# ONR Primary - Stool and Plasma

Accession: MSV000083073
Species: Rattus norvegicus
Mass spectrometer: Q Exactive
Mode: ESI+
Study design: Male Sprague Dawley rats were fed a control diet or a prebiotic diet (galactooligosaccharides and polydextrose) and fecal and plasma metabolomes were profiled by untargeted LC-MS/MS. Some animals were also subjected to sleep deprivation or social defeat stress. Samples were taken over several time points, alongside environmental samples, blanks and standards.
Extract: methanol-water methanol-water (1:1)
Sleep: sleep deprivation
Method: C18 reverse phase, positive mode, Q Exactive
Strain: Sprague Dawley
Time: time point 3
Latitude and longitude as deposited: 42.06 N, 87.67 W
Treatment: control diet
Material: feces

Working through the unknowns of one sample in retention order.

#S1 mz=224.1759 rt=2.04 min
56.8963 : 46; 100.9212 : 58; 109.0765 : 1000 <C6H9N2+ (loss of C6H13NO)>; 126.1027 : 395 <C6H12N3+ (loss of C6H10O)>; 224.1752 : 530 <C12H22N3O+ (precursor)>
ID: Ion C12H22N3O+, likely [M+H]+ of C12H21N3O; structure open.
Candidates for C12H21N3O [M+H]+, with the chance of each: CCCCCC(=O)NC(C)Cc1cnc[nH]1 (in silico), p=0.09; N-[1-(1H-imidazol-2-yl)propyl]-3-methylpentanamide, CCC(C)CC(=O)NC(CC)c1ncc[nH]1, p=0.03; other, p=0.88

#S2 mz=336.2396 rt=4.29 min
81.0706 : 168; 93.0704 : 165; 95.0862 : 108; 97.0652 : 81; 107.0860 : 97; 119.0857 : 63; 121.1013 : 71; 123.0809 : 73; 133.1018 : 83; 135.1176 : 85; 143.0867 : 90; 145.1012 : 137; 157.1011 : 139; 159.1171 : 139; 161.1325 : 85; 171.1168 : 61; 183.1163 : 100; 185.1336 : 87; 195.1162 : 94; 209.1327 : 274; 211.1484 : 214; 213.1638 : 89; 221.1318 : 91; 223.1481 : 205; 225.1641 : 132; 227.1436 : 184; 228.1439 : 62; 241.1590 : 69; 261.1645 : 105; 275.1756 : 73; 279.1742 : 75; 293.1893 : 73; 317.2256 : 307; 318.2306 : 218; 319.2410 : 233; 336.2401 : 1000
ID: Ion formula C24H31O+; adduct and structure open. What was isolated is the M+1 isotope of that ion.

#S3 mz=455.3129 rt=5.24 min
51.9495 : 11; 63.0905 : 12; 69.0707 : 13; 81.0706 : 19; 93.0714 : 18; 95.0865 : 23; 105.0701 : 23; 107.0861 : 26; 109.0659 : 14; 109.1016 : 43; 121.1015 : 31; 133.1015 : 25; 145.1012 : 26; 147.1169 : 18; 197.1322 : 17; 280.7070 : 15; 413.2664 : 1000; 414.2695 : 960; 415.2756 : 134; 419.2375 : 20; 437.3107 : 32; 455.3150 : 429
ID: Ion formula probably C27H44NaO4+.

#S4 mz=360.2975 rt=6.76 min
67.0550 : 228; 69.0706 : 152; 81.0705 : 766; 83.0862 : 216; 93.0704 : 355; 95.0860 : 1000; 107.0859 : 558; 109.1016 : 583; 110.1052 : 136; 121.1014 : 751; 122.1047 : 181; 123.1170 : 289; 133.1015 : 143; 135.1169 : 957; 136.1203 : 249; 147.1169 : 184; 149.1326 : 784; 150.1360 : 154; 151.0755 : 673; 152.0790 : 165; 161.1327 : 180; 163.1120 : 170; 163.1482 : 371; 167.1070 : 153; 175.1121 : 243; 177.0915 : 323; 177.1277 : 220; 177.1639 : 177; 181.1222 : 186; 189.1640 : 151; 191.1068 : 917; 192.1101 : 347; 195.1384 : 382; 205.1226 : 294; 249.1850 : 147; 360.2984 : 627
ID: Low-mass fragments fit 163.1482 C12H19+, 149.1326 C11H17+, 147.1169 C11H15+, 135.1169 C10H15+, 133.1015 C10H13+, 123.1170 C9H15+, 121.1014 C9H13+, 109.1016 C8H13+, 107.0859 C8H11+, 95.0860 C7H11+, 93.0704 C7H9+, 83.0862 C6H11+, 81.0705 C6H9+, 69.0706 C5H9+, 67.0550 C5H7+.

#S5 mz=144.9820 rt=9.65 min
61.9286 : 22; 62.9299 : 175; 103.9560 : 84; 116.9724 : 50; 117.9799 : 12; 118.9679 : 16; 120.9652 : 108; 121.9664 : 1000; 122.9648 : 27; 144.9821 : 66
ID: Reads as inorganic or metal-containing ion.

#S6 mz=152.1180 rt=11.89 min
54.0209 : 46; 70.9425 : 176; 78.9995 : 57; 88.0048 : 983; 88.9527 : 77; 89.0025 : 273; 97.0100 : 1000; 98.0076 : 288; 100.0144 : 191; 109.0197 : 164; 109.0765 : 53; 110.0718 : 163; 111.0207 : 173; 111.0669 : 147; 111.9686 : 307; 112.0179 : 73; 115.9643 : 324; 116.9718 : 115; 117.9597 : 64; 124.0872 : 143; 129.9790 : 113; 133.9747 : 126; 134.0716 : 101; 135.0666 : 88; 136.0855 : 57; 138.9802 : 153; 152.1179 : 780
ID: Ion formula probably C8H14N3+. This scan alone may not settle the call. Some main peaks are unassigned, so the spectrum may be mixed.
